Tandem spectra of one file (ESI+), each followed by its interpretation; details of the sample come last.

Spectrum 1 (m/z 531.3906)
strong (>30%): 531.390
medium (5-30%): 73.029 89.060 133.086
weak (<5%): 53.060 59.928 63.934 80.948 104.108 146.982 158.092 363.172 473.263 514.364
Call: Low-mass fragments fit 158.092 C6H12N3O2+, 133.086 C6H13O3+, 104.108 C5H14NO+, 89.060 C4H9O2+, 73.029 C3H5O2+. Commonly read as 133.086 (polyethylene glycol unit), 89.060 (polyethylene glycol unit), though other structures fit. Observed at 10.9 min.

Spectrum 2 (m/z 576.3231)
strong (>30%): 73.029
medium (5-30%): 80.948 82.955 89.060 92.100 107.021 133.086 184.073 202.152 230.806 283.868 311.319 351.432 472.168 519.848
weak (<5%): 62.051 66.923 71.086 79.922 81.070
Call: Low-mass fragments fit 133.086 C6H13O3+, 89.060 C4H9O2+, 73.029 C3H5O2+. Commonly read as 133.086 (polyethylene glycol unit), 89.060 (polyethylene glycol unit), though other structures fit. Observed at 11.0 min.

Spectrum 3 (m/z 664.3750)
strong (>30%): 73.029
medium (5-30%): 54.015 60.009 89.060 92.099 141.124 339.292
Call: Low-mass fragments fit 89.060 C4H9O2+, 73.029 C3H5O2+. Observed at 10.9 min.

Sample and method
Organism: Theonella swinhoei
Instrument: Q Exactive
Preparation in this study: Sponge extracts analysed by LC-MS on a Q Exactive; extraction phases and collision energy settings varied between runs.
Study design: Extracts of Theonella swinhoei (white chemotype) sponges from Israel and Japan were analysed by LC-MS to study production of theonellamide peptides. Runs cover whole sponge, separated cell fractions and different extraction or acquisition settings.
Material: sponge tissue
Dataset: Theonella swinhoei (white chemotype)
Accession: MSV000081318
